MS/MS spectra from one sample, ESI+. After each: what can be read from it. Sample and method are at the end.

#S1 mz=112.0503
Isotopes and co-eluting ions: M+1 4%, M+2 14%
**faint (≤ 15 %)** 69.0451 [C3H5N2+ (HNCO lost)] 71.0128 92.0983
**moderate (15–50 %)** 95.0243 [C4H3N2O+ (NH3 lost)]
**intense (> 50 %)** 112.0511 [C4H6N3O+ (precursor)]
Result: [M+H]+ of C4H5N3O; a weak lead is Cytosine, N=c1ccnc(O)[nH]1 or something close to it. It comes off at 26.7 min. CE 53.
Chance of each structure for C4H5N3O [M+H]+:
Cytosine, N=c1ccnc(O)[nH]1: 0.47
none of these: 0.53

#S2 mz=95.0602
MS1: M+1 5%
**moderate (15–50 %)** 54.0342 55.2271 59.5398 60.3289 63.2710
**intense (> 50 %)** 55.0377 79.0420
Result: The ion is C5H7N2+. Much of the strong signal is not assigned to this ion. It comes off at 26.6 min. CE 53.

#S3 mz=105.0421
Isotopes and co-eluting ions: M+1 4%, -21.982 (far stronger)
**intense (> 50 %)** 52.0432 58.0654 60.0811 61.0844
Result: Ion formula probably C4H6N2Na+. Another ion of the same compound would help confirm this. It comes off at 26.7 min. CE 53.

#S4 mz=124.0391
**moderate (15–50 %)** 80.0496 [C5H6N+ (CO2 lost)] 96.0447 [C5H6NO+ (CO lost)] 122.1498
**intense (> 50 %)** 124.0397 [C6H6NO2+ (precursor)]
Result: C6H6NO2+; most likely C6H5NO2 as [M+H]+. No structure assigned. The spectrum may be mixed. It comes off at 26.7 min. CE 53.
Chance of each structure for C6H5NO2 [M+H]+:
nicotinic acid, O=C(O)c1cccnc1: 0.48
Isonicotinic acid, O=C(O)c1ccncc1: 0.16
Picolinic acid, O=C(O)c1ccccn1: 0.04
none of these: 0.32

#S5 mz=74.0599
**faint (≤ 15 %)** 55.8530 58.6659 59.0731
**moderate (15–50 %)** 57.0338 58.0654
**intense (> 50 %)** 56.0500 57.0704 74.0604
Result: C3H8NO+; most likely C3H7NO as [M+H]+. No structure assigned. The spectrum may be mixed. It comes off at 26.7 min. CE 53.

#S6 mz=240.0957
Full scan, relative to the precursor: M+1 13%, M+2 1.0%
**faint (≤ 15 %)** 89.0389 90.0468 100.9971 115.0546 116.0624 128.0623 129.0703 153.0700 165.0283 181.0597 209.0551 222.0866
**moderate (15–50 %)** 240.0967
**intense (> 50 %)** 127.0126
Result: The ion is C13H17ClNO+. The selected precursor is its M+2 isotope peak. It comes off at 26.7 min. CE 53.

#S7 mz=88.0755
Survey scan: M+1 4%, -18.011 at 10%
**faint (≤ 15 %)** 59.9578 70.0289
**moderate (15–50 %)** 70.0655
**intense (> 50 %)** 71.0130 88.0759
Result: C4H10NO+; most likely C4H9NO as [M+H]+. No structure assigned. It comes off at 26.7 min. CE 53.

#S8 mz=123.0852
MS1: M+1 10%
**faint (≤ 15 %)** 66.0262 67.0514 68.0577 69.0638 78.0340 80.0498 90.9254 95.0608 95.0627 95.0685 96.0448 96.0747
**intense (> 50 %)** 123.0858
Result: Mass differences fit HCN to 96.0747. It comes off at 26.7 min. CE 53.

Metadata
Species: Rattus norvegicus
MS platform: Thermo Q Exactive Orbitrap
This injection: material: serum; time: 3 weeks treatment; treatment: vehicle (saline); health: control (group housed); group: Control; chromatography: HILIC; SeQuant ZIC-HILIC (150 x 2.1mm,5um)
Dataset: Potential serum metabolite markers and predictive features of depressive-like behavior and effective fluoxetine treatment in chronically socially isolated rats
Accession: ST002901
